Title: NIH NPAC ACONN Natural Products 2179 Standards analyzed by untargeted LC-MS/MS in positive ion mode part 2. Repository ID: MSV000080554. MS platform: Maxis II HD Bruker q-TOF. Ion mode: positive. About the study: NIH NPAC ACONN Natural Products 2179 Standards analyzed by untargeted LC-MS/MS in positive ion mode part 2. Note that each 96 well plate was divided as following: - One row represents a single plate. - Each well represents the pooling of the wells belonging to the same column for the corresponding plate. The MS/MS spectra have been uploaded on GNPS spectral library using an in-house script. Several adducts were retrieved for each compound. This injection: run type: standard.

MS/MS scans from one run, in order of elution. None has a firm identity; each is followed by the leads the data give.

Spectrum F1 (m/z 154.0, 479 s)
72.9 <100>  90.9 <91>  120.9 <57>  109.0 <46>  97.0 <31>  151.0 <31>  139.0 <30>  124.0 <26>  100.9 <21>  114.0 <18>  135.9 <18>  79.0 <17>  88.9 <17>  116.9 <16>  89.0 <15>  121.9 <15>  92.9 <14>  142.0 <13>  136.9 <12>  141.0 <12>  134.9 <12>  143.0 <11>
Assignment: Likely inorganic or metal-containing ion. A better scan would help confirm this. Estimated probability 0.78.

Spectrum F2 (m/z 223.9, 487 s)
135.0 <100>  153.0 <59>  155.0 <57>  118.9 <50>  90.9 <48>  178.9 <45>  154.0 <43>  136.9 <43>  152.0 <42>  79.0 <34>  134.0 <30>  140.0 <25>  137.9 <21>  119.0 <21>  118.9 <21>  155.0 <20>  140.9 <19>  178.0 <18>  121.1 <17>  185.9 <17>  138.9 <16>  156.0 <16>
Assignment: Likely inorganic or metal-containing ion. A better scan would help confirm this. Estimated probability 0.75.

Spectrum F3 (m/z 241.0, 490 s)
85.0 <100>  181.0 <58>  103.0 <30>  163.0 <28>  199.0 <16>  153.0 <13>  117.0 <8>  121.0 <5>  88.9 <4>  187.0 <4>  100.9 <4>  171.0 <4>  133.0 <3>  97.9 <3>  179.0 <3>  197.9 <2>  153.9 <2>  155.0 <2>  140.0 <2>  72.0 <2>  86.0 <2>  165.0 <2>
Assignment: Likely inorganic or metal-containing ion. Estimated probability 0.80.

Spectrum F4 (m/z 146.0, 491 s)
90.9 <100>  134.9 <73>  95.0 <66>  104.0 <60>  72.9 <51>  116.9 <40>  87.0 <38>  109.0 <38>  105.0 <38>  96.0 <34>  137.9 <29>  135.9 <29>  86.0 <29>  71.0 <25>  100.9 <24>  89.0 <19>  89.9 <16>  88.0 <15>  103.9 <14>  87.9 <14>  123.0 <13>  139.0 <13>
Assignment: Likely inorganic or metal-containing ion. A better scan would help confirm this. Estimated probability 0.78.

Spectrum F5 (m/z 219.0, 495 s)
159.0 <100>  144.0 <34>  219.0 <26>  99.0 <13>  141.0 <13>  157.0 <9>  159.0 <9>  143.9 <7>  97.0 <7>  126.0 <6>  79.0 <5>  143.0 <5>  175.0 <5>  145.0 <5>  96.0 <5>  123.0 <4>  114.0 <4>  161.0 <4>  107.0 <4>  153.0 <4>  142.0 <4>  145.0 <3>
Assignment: Likely inorganic or metal-containing ion. A better scan would help confirm this. Estimated probability 0.78.

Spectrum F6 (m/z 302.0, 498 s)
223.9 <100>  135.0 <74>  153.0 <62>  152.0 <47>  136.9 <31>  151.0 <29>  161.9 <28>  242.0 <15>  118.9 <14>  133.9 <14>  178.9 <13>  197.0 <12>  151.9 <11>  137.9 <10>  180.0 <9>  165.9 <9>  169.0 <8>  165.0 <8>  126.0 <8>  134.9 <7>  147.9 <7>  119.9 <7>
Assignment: Likely inorganic or metal-containing ion. Estimated probability 0.80.

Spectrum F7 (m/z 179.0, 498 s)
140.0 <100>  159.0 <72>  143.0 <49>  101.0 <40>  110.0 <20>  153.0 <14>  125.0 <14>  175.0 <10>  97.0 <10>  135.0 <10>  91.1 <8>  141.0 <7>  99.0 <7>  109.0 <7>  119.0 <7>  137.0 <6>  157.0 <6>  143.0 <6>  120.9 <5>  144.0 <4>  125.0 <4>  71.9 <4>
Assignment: Likely inorganic or metal-containing ion. A better scan would help confirm this. Estimated probability 0.75.

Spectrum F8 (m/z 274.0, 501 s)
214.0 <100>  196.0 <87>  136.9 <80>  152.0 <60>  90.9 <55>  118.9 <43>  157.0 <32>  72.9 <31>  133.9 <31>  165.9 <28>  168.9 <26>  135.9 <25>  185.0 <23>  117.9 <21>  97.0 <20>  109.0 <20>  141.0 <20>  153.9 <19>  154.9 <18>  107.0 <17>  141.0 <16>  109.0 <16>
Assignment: Likely inorganic or metal-containing ion. Estimated probability 0.80.

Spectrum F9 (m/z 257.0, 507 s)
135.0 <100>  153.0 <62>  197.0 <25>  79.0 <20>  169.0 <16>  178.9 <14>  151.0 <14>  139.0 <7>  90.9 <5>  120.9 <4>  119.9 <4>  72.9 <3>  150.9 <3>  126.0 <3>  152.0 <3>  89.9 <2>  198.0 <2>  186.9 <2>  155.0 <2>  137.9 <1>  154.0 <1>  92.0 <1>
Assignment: Likely inorganic or metal-containing ion. Estimated probability 0.80.
